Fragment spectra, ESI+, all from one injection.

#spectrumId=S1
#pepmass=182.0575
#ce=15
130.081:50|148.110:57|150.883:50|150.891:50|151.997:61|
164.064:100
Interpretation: Best ion formula, uncertain: C7H13KNO2+. Another ion of the same compound would help confirm this. Much of the strong signal is not assigned to this ion. The spectrum may be mixed. Retention time: 0.3 min.

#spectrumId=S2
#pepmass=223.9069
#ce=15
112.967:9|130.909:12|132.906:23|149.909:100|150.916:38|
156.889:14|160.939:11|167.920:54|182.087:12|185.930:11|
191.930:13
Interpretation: Likely inorganic or metal-containing ion. Retention time: 0.2 min.

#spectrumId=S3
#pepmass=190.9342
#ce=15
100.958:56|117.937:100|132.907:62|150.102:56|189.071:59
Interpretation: Likely inorganic or metal-containing ion. A better scan would help confirm this. Retention time: 0.5 min.

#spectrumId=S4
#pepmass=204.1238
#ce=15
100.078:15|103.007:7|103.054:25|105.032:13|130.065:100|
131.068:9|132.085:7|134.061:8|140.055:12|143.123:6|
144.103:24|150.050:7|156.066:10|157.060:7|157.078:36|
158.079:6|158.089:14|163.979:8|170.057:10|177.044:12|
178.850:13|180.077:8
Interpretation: Best ion formula, uncertain: C9H18NO4+. A better scan would help confirm this. Retention time: 0.9 min.

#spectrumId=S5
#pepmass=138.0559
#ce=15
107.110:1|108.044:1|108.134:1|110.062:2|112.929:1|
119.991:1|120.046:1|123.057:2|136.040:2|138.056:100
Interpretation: Ion formula C7H8NO2+; adduct and structure open. A better scan would help confirm this. Retention time: 0.7 min.

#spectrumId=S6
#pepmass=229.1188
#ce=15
115.024:10|125.114:11|130.086:100 "C6H12NO2+ (C4H5NO2 lost)"|132.065:52 "C5H10NO3+ (C5H7NO lost)"|137.994:9|
143.093:15|146.101:12|154.077:15|164.932:9|166.814:10|
170.083:23 "C8H12NO3+ (C2H5NO lost)"|172.096:9 "C8H14NO3+ (C2H3NO lost)"|185.160:10|187.182:20|198.078:9|
198.199:63|212.226:14|213.101:19|214.099:30|229.118:14 "C10H17N2O4+ (precursor)"
Interpretation: Ion C10H17N2O4+, likely [M+H]+ of C10H16N2O4; structure open. A better scan would help confirm this. Retention time: 0.8 min.

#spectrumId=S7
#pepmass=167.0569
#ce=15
107.026:4|110.036:100 "C4H4N3O+ (C2H3NO lost)"|111.040:5|124.051:10 "C5H6N3O+ (HNCO lost)"|126.030:4 "C4H4N3O2+ (C2H3N lost)"|
136.014:3|141.042:13 "C4H5N4O2+ (C2H2 lost)"|149.047:29 "C6H5N4O+ (H2O lost)"|152.010:16|156.066:4|
167.056:42 "C6H7N4O2+ (precursor)"
Interpretation: [M+H]+ of C6H6N4O2; best candidate, uncertain: 1-Methylxanthine, Cn1c(=O)[nH]c2nc[nH]c2c1=O. Likely class: Imidazopyrimidines. Retention time: 0.9 min.
Chance of each structure for C6H6N4O2 [M+H]+: 1-Methylxanthine, Cn1c(=O)[nH]c2nc[nH]c2c1=O (0.64); 3-imino-5-methylpyrrolo[3,4-c]pyrazole-4,6-diol, Cn1c(O)c2c(c1O)C(=N)N=N2 (0.05); something else (0.31)

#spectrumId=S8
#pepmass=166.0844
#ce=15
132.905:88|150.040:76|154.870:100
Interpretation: Best ion formula, uncertain: C7H13NNaO2+. A better scan would help confirm this. Much of the strong signal is not assigned to this ion. Retention time: 0.5 min.

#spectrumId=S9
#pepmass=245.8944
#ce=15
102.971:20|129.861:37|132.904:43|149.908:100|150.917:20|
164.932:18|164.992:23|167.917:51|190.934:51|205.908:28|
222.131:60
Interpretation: Likely inorganic or metal-containing ion. A better scan would help confirm this. Retention time: 0.4 min.

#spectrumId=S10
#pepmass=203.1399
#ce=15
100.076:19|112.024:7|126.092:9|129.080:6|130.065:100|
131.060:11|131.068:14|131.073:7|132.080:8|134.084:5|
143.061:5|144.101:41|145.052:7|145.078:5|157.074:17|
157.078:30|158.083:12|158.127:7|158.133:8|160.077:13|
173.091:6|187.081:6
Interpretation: Best ion formula, uncertain: C9H19N2O3+. A better scan would help confirm this. Much of the strong signal is not assigned to this ion. Retention time: 0.8 min.

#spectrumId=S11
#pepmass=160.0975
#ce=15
102.056:5 "C4H8NO2+ (C3H6O lost)"|102.091:2 "C5H12NO+ (C2H2O2 lost)"|103.039:2 "C4H7O3+ (C3H7N lost)"|114.092:4 "C6H12NO+ (CH2O2 lost)"|115.051:2|
127.063:5|129.054:2 "C6H9O3+ (CH5N lost)"|148.065:2|150.939:2|155.096:2|
160.098:100 "C7H14NO3+ (precursor)"
Interpretation: Best ion formula, uncertain: C7H14NO3+. Retention time: 0.7 min.
Chance of each structure for C7H13NO3 [M+H]+: 2-(dimethylamino)-4-oxopentanoic acid, CC(=O)CC(C(=O)O)N(C)C (0.20); something else (0.80)

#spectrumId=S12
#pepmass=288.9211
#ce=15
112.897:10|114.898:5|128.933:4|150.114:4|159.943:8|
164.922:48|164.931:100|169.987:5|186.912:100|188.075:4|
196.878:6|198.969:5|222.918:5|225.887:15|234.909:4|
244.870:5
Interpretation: Likely inorganic or metal-containing ion. Retention time: 0.7 min.

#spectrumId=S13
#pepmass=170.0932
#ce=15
101.083:19|104.124:10|105.980:11|108.904:13|109.077:100 "C6H9N2+ (CH3NO2 lost)"|
113.043:11|115.896:14|119.016:18|122.853:15|124.088:18 "C6H10N3+ (CH2O2 lost)"|
125.070:10 "C6H9N2O+ (CH3NO lost)"|126.102:23 "C6H12N3+ (CO2 lost)"|129.014:11|135.058:14|138.173:11|
140.835:13|148.134:10|150.188:11|153.065:26 "C7H9N2O2+ (NH3 lost)"|155.139:11|
166.860:13|170.094:32 "C7H12N3O2+ (precursor)"
Interpretation: Best ion formula, uncertain: C7H12N3O2+. Retention time: 0.6 min.
Chance of each structure for C7H11N3O2 [M+H]+: Ipronidazole, CC(C)c1ncc([N+](=O)[O-])n1C (0.25); 1-Methyl-L-histidine, Cn1cnc(CC(N)C(=O)O)c1 (0.05); 3-methylhistidine, Cn1cncc1CC(N)C(=O)O (0.03); something else (0.67)

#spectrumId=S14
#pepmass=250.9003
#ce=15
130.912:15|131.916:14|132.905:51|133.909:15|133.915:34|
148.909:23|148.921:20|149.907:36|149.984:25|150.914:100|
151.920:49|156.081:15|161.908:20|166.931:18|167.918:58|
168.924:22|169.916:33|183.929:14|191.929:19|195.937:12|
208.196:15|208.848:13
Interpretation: Likely inorganic or metal-containing ion. A better scan would help confirm this. Retention time: 0.2 min.

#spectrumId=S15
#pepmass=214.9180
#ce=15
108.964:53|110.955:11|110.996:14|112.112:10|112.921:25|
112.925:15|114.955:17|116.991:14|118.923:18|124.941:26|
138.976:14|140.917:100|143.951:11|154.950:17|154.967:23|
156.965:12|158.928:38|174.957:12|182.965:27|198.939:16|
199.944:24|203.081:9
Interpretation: Likely inorganic or metal-containing ion. Retention time: 0.6 min.

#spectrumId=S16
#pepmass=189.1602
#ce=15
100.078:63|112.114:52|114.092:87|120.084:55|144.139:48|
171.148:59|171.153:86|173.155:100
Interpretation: Best ion formula, uncertain: C9H21N2O2+. Retention time: 0.7 min.

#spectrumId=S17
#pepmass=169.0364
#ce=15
111.038:7|117.981:6|123.034:4|124.016:29|124.980:9|
126.031:49 "C4H4N3O2+ (HNCO lost)"|128.051:4|129.055:4|134.063:4|137.020:5|
140.055:10|141.042:100 "C4H5N4O2+ (CO lost)"|142.039:7|146.934:5|147.949:8|
151.025:5 "C5H3N4O2+ (H2O lost)"|152.011:89|153.016:7|153.961:5|156.120:5|
157.062:5|169.035:34 "C5H5N4O3+ (precursor)"
Interpretation: [M+H]+ of C5H4N4O3; best candidate, uncertain: Uric acid, O=c1[nH]c(=O)c2[nH]c(O)nc2[nH]1. A better scan would help confirm this. Retention time: 0.9 min.
Chance of each structure for C5H4N4O3 [M+H]+: Uric acid, O=c1[nH]c(=O)c2[nH]c(O)nc2[nH]1 (0.57); something else (0.43)

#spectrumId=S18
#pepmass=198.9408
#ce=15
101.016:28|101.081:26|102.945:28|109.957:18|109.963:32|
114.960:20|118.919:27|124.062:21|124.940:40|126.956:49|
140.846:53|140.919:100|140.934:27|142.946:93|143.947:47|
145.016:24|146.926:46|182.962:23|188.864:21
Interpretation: Mass differences fit C2H2O3 to 124.940. Retention time: 0.6 min.

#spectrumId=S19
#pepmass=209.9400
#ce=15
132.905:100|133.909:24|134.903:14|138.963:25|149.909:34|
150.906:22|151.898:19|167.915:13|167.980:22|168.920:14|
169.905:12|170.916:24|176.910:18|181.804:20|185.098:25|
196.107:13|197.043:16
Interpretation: Likely inorganic or metal-containing ion. A better scan would help confirm this. The spectrum may be mixed. Retention time: 0.5 min.

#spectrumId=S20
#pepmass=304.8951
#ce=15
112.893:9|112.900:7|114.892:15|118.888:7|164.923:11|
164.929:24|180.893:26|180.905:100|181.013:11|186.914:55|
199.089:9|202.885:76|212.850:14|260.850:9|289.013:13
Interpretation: Likely inorganic or metal-containing ion. Retention time: 0.7 min.

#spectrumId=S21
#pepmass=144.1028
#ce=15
102.056:2 "C4H8NO2+ (C3H6 lost)"|128.070:1 "C6H10NO2+ (CH4 lost)"|144.103:100 "C7H14NO2+ (precursor)"
Interpretation: Ion formula C7H14NO2+; adduct and structure open. A better scan would help confirm this. Retention time: 0.8 min.

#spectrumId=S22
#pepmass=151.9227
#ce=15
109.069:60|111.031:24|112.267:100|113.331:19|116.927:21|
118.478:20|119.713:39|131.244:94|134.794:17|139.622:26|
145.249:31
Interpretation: Likely inorganic or metal-containing ion. A better scan would help confirm this. Retention time: 0.4 min.

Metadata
Mass spectrometer: Waters SYNAPT G2-S
